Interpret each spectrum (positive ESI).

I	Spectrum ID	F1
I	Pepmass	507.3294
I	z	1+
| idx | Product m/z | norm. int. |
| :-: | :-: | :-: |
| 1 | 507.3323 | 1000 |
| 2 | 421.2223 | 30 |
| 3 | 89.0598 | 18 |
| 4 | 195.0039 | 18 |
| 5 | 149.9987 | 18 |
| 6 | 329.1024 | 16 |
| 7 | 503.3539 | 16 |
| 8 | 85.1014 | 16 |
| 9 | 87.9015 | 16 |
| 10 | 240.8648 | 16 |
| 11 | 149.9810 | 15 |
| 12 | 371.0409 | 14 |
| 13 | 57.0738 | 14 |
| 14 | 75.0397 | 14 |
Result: Composition C27H48NaO7+; not identified further. This ion alone may not settle the call. RT = 657 s Energy setting: 35.

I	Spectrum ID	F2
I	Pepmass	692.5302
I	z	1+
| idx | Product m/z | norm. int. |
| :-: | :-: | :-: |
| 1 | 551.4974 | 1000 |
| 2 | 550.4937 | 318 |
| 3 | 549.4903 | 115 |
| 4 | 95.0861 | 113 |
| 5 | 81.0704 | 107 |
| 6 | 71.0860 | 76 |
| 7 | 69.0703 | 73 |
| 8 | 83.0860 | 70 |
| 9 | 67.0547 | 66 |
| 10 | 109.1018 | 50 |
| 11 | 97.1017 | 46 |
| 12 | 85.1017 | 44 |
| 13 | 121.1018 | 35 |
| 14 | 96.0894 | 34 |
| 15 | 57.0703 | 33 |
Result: Low-mass fragments fit 109.1018 C8H13+, 95.0861 C7H11+, 83.0860 C6H11+, 81.0704 C6H9+, 71.0860 C5H11+, 69.0703 C5H9+, 67.0547 C5H7+. RT = 681 s Energy setting: 35.

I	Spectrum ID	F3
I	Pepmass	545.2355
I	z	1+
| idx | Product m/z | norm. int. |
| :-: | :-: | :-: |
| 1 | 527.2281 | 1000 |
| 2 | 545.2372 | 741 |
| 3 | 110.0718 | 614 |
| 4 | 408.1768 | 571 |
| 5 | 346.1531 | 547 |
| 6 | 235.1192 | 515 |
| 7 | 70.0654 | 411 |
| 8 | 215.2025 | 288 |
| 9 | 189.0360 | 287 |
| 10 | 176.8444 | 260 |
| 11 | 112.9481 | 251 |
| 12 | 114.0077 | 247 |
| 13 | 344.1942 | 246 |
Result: Losses from the precursor: H2O to 527.2281. Low-mass fragments fit 110.0718 C5H8N3+, 70.0654 C4H8N+. Possible markers: 110.0718 (histidine immonium), 70.0654 (proline immonium). Tentative formulas, best first: C25H33N6O8+ (score 0.46, explains 73%). RT = 284 s Energy setting: 35.

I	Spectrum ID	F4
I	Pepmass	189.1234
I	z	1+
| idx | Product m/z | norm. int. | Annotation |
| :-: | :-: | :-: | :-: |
| 1 | 84.0812 | 1000 | C5H10N+ |
| 2 | 129.1027 | 359 | C6H13N2O+ (C2H4O2 lost) |
| 3 | 149.9666 | 135 |  |
| 4 | 189.1243 | 135 | C8H17N2O3+ (precursor) |
| 5 | 149.9934 | 125 |  |
| 6 | 150.0028 | 120 |  |
| 7 | 149.9741 | 109 |  |
| 8 | 72.0408 | 105 |  |
| 9 | 99.1077 | 101 |  |
| 10 | 108.9529 | 101 |  |
| 11 | 51.0716 | 99 |  |
Result: [M+H]+ of C8H16N2O3; best candidate, uncertain: N-alpha-acetyllysine, CC(=O)NC(CCCCN)C(=O)O. Class: Carboxylic acids and derivatives. Estimated probability 0.64. RT = 54 s Energy setting: 35.
Chance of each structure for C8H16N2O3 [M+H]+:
  N-alpha-acetyllysine, CC(=O)NC(CCCCN)C(=O)O: 0.64
  something else: 0.36

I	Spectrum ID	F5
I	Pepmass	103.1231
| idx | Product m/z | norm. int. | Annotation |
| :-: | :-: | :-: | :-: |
| 1 | 86.0969 | 1000 | C5H12N+ (NH3 lost) |
| 2 | 69.0701 | 121 |  |
| 3 | 68.0163 | 53 |  |
| 4 | 52.1404 | 50 |  |
| 5 | 54.3976 | 48 |  |
| 6 | 86.2046 | 46 |  |
| 7 | 99.5873 | 46 |  |
| 8 | 54.7754 | 46 |  |
| 9 | 50.3520 | 45 |  |
| 10 | 56.4461 | 44 |  |
Result: Ion C5H15N2+, likely [M+H]+ of C5H14N2; structure open. Class: Organonitrogen compounds. Estimated probability 0.94. The spectrum may be mixed. RT = 38 s Energy setting: 35.
Chance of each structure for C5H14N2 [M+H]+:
  Cadaverine, NCCCCCN: 0.34
  Dimethylaminopropylamine, CN(C)CCCN: 0.08
  N'-methyl-N'-propan-2-ylmethanediamine, CC(C)N(C)CN: 0.07
  N-Isopropylethylenediamine, CC(C)NCCN: 0.06
  something else: 0.45

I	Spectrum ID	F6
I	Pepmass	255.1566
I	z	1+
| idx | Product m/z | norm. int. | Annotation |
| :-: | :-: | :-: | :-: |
| 1 | 255.1576 | 1000 | C12H24NaO4+ (precursor) |
| 2 | 69.0701 | 142 | C5H9+ |
| 3 | 57.0702 | 124 | C4H9+ |
| 4 | 55.0545 | 122 | C4H7+ |
| 5 | 83.0859 | 104 | C6H11+ |
| 6 | 71.0858 | 90 | C5H11+ |
| 7 | 67.0545 | 70 | C5H7+ |
| 8 | 149.9876 | 68 |  |
| 9 | 72.0490 | 68 |  |
| 10 | 150.0038 | 66 |  |
| 11 | 149.9961 | 65 |  |
| 12 | 150.0127 | 63 |  |
| 13 | 245.8331 | 62 |  |
| 14 | 111.1169 | 61 | C8H15+ |
| 15 | 124.9061 | 60 |  |
| 16 | 225.8581 | 59 |  |
| 17 | 91.0300 | 57 |  |
| 18 | 97.1019 | 57 | C7H13+ |
| 19 | 231.1733 | 54 |  |
| 20 | 85.0163 | 52 |  |
| 21 | 149.9698 | 50 |  |
Result: Best ion formula, uncertain: C12H24NaO4+. This ion alone may not settle the call. Estimated probability 0.90. The spectrum may be mixed. RT = 446 s Energy setting: 35.

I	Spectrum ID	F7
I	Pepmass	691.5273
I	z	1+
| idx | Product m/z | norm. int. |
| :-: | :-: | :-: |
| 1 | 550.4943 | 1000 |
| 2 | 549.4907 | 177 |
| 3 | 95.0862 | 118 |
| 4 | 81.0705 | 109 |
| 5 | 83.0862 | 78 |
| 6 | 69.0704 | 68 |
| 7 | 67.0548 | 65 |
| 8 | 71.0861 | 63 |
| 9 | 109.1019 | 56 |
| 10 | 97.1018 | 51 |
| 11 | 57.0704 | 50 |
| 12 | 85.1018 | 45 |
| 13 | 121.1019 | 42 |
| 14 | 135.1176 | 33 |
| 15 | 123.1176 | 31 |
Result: Low-mass fragments fit 109.1019 C8H13+, 97.1018 C7H13+, 95.0862 C7H11+, 83.0862 C6H11+, 81.0705 C6H9+, 71.0861 C5H11+, 69.0704 C5H9+, 67.0548 C5H7+. Tentative formulas, best first: C43H72NaO5+ (score 0.13, explains 92%). RT = 680 s Energy setting: 35.

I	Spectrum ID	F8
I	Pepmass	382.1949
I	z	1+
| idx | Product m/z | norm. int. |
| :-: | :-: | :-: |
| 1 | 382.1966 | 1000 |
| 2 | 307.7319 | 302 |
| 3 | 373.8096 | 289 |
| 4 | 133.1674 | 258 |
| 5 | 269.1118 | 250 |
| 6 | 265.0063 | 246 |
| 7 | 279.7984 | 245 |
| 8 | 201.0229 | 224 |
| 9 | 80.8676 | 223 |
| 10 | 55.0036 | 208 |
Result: Composition C16H29N3NaO6+; not identified further. This ion alone may not settle the call. RT = 436 s Energy setting: 35.

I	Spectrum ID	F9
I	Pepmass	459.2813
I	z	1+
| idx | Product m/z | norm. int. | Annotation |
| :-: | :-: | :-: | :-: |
| 1 | 201.1237 | 1000 | C9H17N2O3+ |
| 2 | 72.0810 | 785 | C4H10N+ |
| 3 | 229.1189 | 732 | C10H17N2O4+ |
| 4 | 86.0968 | 340 | C5H12N+ |
| 5 | 149.9924 | 310 |  |
| 6 | 279.8317 | 267 |  |
| 7 | 150.0006 | 255 |  |
| 8 | 149.9740 | 243 |  |
| 9 | 394.7317 | 241 |  |
| 10 | 149.9559 | 237 |  |
| 11 | 133.8871 | 217 |  |
Result: Best ion formula, uncertain: C21H39N4O7+. Estimated probability 0.65. RT = 499 s Energy setting: 35.

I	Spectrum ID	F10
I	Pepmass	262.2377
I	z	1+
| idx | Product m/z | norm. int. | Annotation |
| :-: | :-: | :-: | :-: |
| 1 | 262.2386 | 1000 | C14H32NO3+ (precursor) |
| 2 | 200.2016 | 556 | C12H26NO+ (C2H6O2 lost) |
| 3 | 88.0762 | 307 | C4H10NO+ |
| 4 | 59.0495 | 223 | C3H7O+ |
| 5 | 102.0919 | 189 | C5H12NO+ |
| 6 | 70.0655 | 166 | C4H8N+ |
| 7 | 57.0703 | 157 | C4H9+ |
| 8 | 71.0860 | 93 | C5H11+ |
| 9 | 103.0756 | 57 | C5H11O2+ |
| 10 | 85.1017 | 42 | C6H13+ |
| 11 | 60.0528 | 31 |  |
| 12 | 156.1750 | 26 | C10H22N+ |
| 13 | 244.2282 | 25 | C14H30NO2+ (H2O lost) |
| 14 | 80.9481 | 23 |  |
| 15 | 58.0653 | 23 | C3H8N+ |
| 16 | 230.7779 | 22 |  |
| 17 | 80.9412 | 21 |  |
| 18 | 104.0794 | 20 |  |
| 19 | 251.1177 | 20 |  |
| 20 | 205.2143 | 20 |  |
Result: [M+H]+ of C14H31NO3; best candidate, uncertain: 2-[2-(2-hydroxyethoxy)ethyl-octylamino]ethanol, CCCCCCCCN(CCO)CCOCCO. Class: Organonitrogen compounds. Estimated probability 0.68. RT = 493 s Energy setting: 35.
Chance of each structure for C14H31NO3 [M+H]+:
  2-[2-(2-hydroxyethoxy)ethyl-octylamino]ethanol, CCCCCCCCN(CCO)CCOCCO: 0.68
  something else: 0.32

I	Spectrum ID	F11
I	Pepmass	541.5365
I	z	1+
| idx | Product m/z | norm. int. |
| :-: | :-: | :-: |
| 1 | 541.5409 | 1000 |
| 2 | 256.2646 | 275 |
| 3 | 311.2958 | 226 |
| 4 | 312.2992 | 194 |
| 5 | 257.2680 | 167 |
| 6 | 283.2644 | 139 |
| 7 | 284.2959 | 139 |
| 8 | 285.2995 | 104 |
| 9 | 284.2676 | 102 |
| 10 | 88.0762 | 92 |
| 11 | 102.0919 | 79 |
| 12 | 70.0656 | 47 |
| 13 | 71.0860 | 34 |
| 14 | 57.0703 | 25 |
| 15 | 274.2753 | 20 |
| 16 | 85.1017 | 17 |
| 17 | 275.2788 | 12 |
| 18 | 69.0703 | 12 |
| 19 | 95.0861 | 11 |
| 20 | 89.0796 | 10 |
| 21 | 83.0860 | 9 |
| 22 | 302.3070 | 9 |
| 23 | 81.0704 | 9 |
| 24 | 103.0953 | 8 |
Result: Composition C34H70NO3+; not identified further. The selected precursor is its M+1 isotope peak. Estimated probability 0.91. RT = 680 s Energy setting: 35.

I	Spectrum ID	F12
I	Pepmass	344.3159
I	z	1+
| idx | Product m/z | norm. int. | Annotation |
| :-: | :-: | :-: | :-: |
| 1 | 106.0869 | 1000 | C4H12NO2+ |
| 2 | 88.0762 | 617 | C4H10NO+ |
| 3 | 283.2644 | 197 | C18H35O2+ (C2H7NO lost) |
| 4 | 344.3174 | 187 | C20H42NO3+ (precursor) |
| 5 | 70.0656 | 183 | C4H8N+ |
| 6 | 326.3065 | 38 |  |
| 7 | 57.0703 | 33 |  |
Result: Likely N,N-bis(2-hydroxyethyl)hexadecanamide, CCCCCCCCCCCCCCCC(=O)N(CCO)CCO or a close isomer (C20H41NO3, [M+H]+). Class: Fatty Acyls. Estimated probability 0.77. RT = 674 s Energy setting: 35.
Chance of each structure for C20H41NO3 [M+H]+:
  N,N-bis(2-hydroxyethyl)hexadecanamide, CCCCCCCCCCCCCCCC(=O)N(CCO)CCO: 0.77
  something else: 0.23

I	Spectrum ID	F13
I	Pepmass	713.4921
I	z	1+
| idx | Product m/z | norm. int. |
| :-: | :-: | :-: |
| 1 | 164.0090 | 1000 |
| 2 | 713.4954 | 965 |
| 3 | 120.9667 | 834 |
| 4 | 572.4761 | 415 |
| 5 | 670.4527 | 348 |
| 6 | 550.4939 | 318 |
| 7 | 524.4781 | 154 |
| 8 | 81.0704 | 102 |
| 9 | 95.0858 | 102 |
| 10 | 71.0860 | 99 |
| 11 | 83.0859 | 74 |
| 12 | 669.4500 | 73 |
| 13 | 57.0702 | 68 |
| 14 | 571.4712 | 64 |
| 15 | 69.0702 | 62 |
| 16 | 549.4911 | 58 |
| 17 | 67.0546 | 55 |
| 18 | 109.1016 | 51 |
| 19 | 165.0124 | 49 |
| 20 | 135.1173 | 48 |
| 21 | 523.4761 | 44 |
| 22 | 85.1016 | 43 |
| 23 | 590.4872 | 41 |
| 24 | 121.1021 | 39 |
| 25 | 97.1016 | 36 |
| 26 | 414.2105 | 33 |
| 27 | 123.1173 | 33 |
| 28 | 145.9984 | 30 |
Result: Composition C37H72NNaO8P+; not identified further. The selected precursor is its M+1 isotope peak. RT = 645 s Energy setting: 35.

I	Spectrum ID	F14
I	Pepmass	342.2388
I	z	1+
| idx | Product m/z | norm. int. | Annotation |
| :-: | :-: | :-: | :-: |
| 1 | 70.0655 | 1000 | C4H8N+ |
| 2 | 229.1556 | 906 | C11H21N2O3+ |
| 3 | 86.0967 | 293 | C5H12N+ |
| 4 | 342.2404 | 185 | C17H32N3O4+ (precursor) |
| 5 | 183.1498 | 124 | C10H19N2O+ |
| 6 | 257.1040 | 114 |  |
| 7 | 272.9585 | 96 |  |
| 8 | 176.0838 | 90 |  |
| 9 | 88.1244 | 82 |  |
| 10 | 65.0578 | 81 |  |
Result: [M+H]+ of C17H31N3O4; a weak lead is diprotin A, CCC(C)C(N)C(=O)N1CCCC1C(=O)NC(C(=O)O)C(C)CC or something close to it. Class: Carboxylic acids and derivatives. Estimated probability 0.59. RT = 459 s Energy setting: 35.
Chance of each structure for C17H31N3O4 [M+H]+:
  diprotin A, CCC(C)C(N)C(=O)N1CCCC1C(=O)NC(C(=O)O)C(C)CC: 0.59
  Ile-Pro-Leu, CCC(C)C(N)C(=O)N1CCCC1C(=O)NC(CC(C)C)C(=O)O: 0.04
  Leu-Pro-Ile, CCC(C)C(NC(=O)C1CCCN1C(=O)C(N)CC(C)C)C(=O)O: 0.03
  something else: 0.34

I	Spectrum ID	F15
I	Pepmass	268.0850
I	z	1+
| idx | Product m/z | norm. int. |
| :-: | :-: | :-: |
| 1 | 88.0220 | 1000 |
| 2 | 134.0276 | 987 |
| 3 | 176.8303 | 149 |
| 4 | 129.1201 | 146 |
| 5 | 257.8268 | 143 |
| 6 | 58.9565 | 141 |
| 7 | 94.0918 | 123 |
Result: Losses from the precursor: C6H12O6 to 88.0220. Tentative formulas, best first: C9H18NO6S+ (score 0.47, explains 52%). RT = 53 s Energy setting: 35.

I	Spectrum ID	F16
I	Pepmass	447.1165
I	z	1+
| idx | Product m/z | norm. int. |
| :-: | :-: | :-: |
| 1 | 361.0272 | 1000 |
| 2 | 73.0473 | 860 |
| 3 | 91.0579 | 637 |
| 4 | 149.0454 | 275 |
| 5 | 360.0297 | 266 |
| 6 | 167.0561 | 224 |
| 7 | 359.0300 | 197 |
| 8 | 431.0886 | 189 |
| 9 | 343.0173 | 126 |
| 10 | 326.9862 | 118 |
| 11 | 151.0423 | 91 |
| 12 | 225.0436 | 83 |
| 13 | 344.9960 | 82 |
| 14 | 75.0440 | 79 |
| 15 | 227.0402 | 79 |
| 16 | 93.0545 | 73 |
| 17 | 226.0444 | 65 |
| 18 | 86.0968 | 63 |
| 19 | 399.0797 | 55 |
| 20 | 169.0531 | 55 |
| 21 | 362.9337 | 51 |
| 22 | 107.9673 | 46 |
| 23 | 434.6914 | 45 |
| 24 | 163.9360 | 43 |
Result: Low-mass fragments fit 149.0454 C5H9O5+, 93.0545 C3H9O3+, 86.0968 C5H12N+, 75.0440 C3H7O2+. RT = 475 s Energy setting: 35.

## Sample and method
Organism: Vibrio cholerae
MS platform: Thermo Fusion Orbitrap
This injection: material: bacterial cells; method: rp pos; strain: N16961 background; factor: mutanat; sample source: Bacterial origin
Dataset: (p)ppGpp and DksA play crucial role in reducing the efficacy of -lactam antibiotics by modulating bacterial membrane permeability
